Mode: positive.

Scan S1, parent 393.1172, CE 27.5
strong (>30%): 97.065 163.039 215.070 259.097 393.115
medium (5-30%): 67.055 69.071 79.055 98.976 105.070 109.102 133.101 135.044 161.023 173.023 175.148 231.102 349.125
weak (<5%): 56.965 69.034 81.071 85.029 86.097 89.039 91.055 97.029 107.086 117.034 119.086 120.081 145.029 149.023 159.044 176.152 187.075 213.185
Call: Small ions: 133.101 C10H13+, 109.102 C8H13+, 105.070 C8H9+, 97.065 C6H9O+, 79.055 C6H7+. Tentative formulas, best first: C19H21O9+ (78% of fragment height); C13H22N4O8P+ (81% of fragment height). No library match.

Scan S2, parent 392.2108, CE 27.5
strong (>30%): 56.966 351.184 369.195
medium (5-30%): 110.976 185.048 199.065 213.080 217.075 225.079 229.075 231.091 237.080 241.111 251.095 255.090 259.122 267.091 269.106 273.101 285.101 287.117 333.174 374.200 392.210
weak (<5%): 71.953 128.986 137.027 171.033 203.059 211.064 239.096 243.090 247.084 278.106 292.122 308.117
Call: Probably not a sample metabolite as such: calcium adduct ion, CaC17H37N2O3Cl+. Estimated probability 0.67.

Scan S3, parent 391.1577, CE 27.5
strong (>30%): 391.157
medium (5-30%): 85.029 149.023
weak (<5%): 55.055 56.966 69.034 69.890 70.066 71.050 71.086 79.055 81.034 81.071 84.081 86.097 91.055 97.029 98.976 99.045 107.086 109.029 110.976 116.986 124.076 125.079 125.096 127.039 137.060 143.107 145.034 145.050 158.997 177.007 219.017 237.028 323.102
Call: Small ions: 149.023 C8H5O3+, 143.107 C8H15O2+, 127.039 C6H7O3+, 125.096 C8H13O+, 124.076 C7H10NO+, 109.029 C6H5O2+, 107.086 C8H11+, 99.045 C5H7O2+, 97.029 C5H5O2+, 91.055 C7H7+, 86.097 C5H12N+, 85.029 C4H5O2+, 84.081 C5H10N+, 81.071 C6H9+, 81.034 C5H5O+, 79.055 C6H7+, 71.086 C5H11+, 70.066 C4H8N+. No formula scored well. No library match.

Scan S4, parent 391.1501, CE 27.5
strong (>30%): 225.102 [C14H13N2O+] 267.113 [C16H15N2O2+] 313.118 359.124 [C18H19N2O6+ loss of CH4O] 373.140 [C19H21N2O6+ loss of H2O]
medium (5-30%): 55.055 [C4H7+] 67.055 [C5H7+] 69.034 [C4H5O+] 85.029 [C4H5O2+] 97.029 [C5H5O2+] 109.101 [C8H13+] 149.024 [C8H5O3+] 173.117 [C9H17O3+] 199.087 [C12H11N2O+] 211.087 [C13H11N2O+] 213.103 [C13H13N2O+] 225.067 [C13H9N2O2+] 229.144 239.118 [C15H15N2O+] 245.129 [C14H17N2O2+] 253.098 [C15H13N2O2+] 257.103 [C12H17O6+] 257.129 [C15H17N2O2+] 285.123 [C16H17N2O3+] 295.107 331.129 [C17H19N2O5+ loss of C2H4O2] 341.114 [C18H17N2O5+ loss of CH6O2] 391.154 [C19H23N2O7+ (precursor)]
weak (<5%): 57.034 81.034 [C5H5O+] 91.039 [C3H7O3+] 212.095 239.081 254.105 255.112 283.108 [C16H15N2O3+]
Call: Ion C19H23N2O7+, likely [M+H]+ of C19H22N2O7; structure open. Estimated probability 0.83.
Candidates for C19H22N2O7 [M+H]+, with the chance of each: Cc1c(C=O)[nH]c(Cc2[nH]c(C(=O)O)c(C)c2CCC(=O)O)c1CCC(=O)O 0.16; other 0.84

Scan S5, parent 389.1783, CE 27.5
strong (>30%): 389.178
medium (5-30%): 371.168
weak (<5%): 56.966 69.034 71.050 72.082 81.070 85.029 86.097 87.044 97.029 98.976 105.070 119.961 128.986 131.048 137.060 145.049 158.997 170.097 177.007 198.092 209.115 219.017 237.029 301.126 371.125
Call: Small ions: 170.097 C12H12N+, 105.070 C8H9+, 97.029 C5H5O2+, 87.044 C4H7O2+, 86.097 C5H12N+, 85.029 C4H5O2+, 81.070 C6H9+, 71.050 C4H7O+. No formula scored well. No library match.

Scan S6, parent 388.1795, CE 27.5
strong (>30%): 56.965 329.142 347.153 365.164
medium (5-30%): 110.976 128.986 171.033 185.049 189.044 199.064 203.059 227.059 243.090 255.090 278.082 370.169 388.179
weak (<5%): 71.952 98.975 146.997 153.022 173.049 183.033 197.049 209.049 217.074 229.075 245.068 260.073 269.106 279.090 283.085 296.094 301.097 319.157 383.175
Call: Probably not a sample metabolite as such: calcium adduct ion, CaC17H33N2O3Cl+. Estimated probability 0.50.

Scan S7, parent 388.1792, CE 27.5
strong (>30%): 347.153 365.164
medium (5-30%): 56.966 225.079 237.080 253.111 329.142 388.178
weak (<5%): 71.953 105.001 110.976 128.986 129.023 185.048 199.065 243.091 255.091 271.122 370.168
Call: Probably not a sample metabolite as such: calcium adduct ion, CaC17H33N2O3Cl+. Estimated probability 0.50.

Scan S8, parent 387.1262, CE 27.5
strong (>30%): 343.136 387.126 [C15H24NaO10+ (precursor)]
medium (5-30%): 69.034 [C4H5O+] 85.029 [C4H5O2+] 95.050 [C6H7O+] 97.029 [C5H5O2+] 195.138 [C12H19O2+] 301.126 [C12H22NaO7+ loss of C3H2O3]
weak (<5%): 55.055 [C4H7+] 57.034 [C3H5O+] 61.029 [C2H5O2+] 70.066 72.082 81.034 [C5H5O+] 81.071 [C6H9+] 83.050 [C5H7O+] 87.045 [C4H7O2+] 91.055 [C7H7+] 98.976 99.044 [C5H7O2+] 107.086 [C8H11+] 109.029 [C6H5O2+] 115.040 [C5H7O3+] 119.019 127.039 [C6H7O3+] 133.050 [C5H9O4+] 134.053 137.060 [C8H9O2+] 139.073 [C6H12NaO2+] 145.049 [C6H9O4+] 153.091 [C9H13O2+] 153.127 [C10H17O+] 207.139 [C13H19O2+] 221.051 225.148 [C13H21O3+] 341.150
Call: Ion C15H24NaO10+, likely [M+Na]+ of C15H24O10; structure open. Estimated probability 0.92.

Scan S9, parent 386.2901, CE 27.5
strong (>30%): 55.055 [C4H7+] 67.055 [C5H7+] 79.055 [C6H7+] 81.071 [C6H9+] 91.055 [C7H7+] 93.070 [C7H9+] 95.086 [C7H11+] 97.065 [C6H9O+] 99.081 [C6H11O+] 105.070 [C8H9+] 107.086 [C8H11+] 305.211 [C19H29O3+ loss of C2H11NO2]
medium (5-30%): 56.966 69.034 [C4H5O+] 69.071 [C5H9+] 81.034 [C5H5O+] 83.086 [C6H11+] 95.050 [C6H7O+] 97.102 [C7H13+] 109.065 [C7H9O+] 111.081 [C7H11O+] 119.086 [C9H11+] 121.101 [C9H13+] 123.080 [C8H11O+] 125.096 [C8H13O+] 131.085 [C10H11+] 133.101 [C10H13+] 135.081 [C9H11O+] 135.117 [C10H15+] 145.101 [C11H13+] 157.102 [C12H13+] 159.117 [C12H15+] 203.128 [C10H19O4+] 323.221 337.142 386.291 [C21H40NO5+ (precursor)]
Call: Ion formula probably C21H40NO5+. Estimated probability 0.86.
Candidates for C21H36O5 [M+NH4]+, with the chance of each: Carboprost, CCCCCC(C)(O)C=CC1C(O)CC(O)C1CC=CCCCC(=O)O 0.15; other 0.85

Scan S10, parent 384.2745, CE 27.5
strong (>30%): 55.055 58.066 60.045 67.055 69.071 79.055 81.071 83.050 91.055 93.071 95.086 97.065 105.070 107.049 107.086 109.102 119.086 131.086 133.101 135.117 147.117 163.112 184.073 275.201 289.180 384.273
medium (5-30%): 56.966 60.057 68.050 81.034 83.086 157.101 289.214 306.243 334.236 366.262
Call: Small ions: 163.112 C11H15O+, 147.117 C11H15+, 135.117 C10H15+, 133.101 C10H13+, 131.086 C10H11+, 119.086 C9H11+, 109.102 C8H13+, 107.086 C8H11+, 107.049 C7H7O+, 105.070 C8H9+, 97.065 C6H9O+, 95.086 C7H11+, 93.071 C7H9+, 91.055 C7H7+, 83.086 C6H11+, 83.050 C5H7O+, 79.055 C6H7+, 69.071 C5H9+, 68.050 C4H6N+. No formula scored well. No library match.

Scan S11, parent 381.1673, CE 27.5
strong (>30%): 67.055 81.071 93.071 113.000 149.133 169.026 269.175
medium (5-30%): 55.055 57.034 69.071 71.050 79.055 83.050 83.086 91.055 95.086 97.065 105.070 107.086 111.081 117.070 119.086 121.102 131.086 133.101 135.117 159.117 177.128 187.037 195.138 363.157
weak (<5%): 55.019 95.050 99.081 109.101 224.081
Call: Precursor loses H2O to 363.157. Tentative formulas, best first: C16H30O8P+ (83% of fragment height); C21H26NaO5+ (83% of fragment height). The first would be C16H29O8P as [M+H]+. Assuming C16H30O8P+: peaks explained: 363.157 C16H28O7P+, 269.175 C15H25O4+, 195.138 C12H19O2+, 187.037 C4H12O6P+, 177.128 C12H17O+, 169.026 C4H10O5P+, 159.117 C12H15+, 149.133 C11H17+, 135.117 C10H15+, 133.101 C10H13+, 131.086 C10H11+, 121.102 C9H13+, 119.086 C9H11+, 117.070 C9H9+, 113.000 CH6O4P+, 111.081 C7H11O+, 107.086 C8H11+, 105.070 C8H9+, 97.065 C6H9O+, 95.086 C7H11+, 95.050 C6H7O+, 93.071 C7H9+, 91.055 C7H7+, 83.086 C6H11+, 83.050 C5H7O+, 81.071 C6H9+, 79.055 C6H7+, 71.050 C4H7O+, 69.071 C5H9+, 67.055 C5H7+, 57.034 C3H5O+, 55.055 C4H7+. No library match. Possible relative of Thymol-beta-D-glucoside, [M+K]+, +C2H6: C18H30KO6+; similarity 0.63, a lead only.

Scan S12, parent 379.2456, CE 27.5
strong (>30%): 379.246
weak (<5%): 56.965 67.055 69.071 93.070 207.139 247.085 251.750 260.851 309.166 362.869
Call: Ion formula probably C20H36NaO5+.

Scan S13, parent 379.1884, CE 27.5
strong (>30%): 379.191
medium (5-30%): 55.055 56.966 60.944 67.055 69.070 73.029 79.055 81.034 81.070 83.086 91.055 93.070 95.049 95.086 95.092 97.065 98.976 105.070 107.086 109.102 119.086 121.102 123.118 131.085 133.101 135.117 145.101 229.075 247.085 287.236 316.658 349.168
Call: Small ions: 135.117 C10H15+, 133.101 C10H13+, 123.118 C9H15+, 121.102 C9H13+, 119.086 C9H11+, 109.102 C8H13+, 107.086 C8H11+, 105.070 C8H9+, 97.065 C6H9O+, 95.086 C7H11+, 95.049 C6H7O+, 93.070 C7H9+, 91.055 C7H7+, 83.086 C6H11+, 81.070 C6H9+, 81.034 C5H5O+, 79.055 C6H7+, 73.029 C3H5O2+, 69.070 C5H9+, 67.055 C5H7+. No formula scored well. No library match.

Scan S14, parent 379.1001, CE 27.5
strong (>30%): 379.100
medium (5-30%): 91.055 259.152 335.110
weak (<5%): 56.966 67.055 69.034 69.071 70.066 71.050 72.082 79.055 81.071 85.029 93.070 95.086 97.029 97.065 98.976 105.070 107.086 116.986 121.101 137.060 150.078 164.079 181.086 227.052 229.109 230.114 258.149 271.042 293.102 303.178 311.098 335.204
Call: Small ions: 150.078 C6H8N5+, 121.101 C9H13+, 107.086 C8H11+, 105.070 C8H9+, 97.065 C6H9O+, 97.029 C5H5O2+, 93.070 C7H9+, 91.055 C7H7+, 85.029 C4H5O2+, 81.071 C6H9+, 79.055 C6H7+, 70.066 C4H8N+, 69.071 C5H9+, 69.034 C4H5O+. No formula scored well. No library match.

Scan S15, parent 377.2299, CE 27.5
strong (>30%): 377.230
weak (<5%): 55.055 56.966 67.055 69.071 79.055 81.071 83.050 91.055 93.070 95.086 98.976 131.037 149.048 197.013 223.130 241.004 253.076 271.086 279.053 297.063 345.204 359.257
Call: Ion C20H34NaO5+, likely [M+Na]+ of C20H34O5; structure open.

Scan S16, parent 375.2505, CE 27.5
strong (>30%): 375.251 [C21H36NaO4+ (precursor)]
medium (5-30%): 329.209 [C19H30NaO3+ loss of C2H6O]
weak (<5%): 55.055 [C4H7+] 67.055 [C5H7+] 69.071 [C5H9+] 79.055 [C6H7+] 81.071 [C6H9+] 83.086 [C6H11+] 91.055 [C7H7+] 93.070 [C7H9+] 95.086 [C7H11+] 105.070 [C8H9+] 107.086 [C8H11+] 109.101 [C8H13+] 116.142 119.085 [C9H11+] 121.102 [C9H13+] 133.102 [C10H13+] 134.105 137.059 [C8H9O2+] 138.063 145.101 [C11H13+] 276.203 277.177 313.330
Call: Ion formula probably C21H36NaO4+. Estimated probability 0.80.

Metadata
Source given for the study: Boehmeria nivea
MS platform: Q Exactive
Study: Reference metabolome of Boehmeria nivea, several tissues, redundant spectra removed
